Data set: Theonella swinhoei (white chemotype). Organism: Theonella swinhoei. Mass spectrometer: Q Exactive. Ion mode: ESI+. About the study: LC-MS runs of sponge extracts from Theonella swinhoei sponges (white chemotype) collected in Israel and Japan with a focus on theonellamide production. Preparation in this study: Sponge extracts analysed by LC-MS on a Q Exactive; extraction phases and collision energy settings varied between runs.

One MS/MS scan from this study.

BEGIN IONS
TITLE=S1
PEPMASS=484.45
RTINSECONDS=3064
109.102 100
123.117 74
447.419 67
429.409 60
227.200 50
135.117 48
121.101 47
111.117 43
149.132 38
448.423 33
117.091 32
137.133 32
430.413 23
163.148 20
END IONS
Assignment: Small ions: 135.117 C10H15+, 123.117 C9H15+, 121.101 C9H13+, 117.091 C6H13O2+, 111.117 C8H15+, 109.102 C8H13+. No confident formula. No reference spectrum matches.
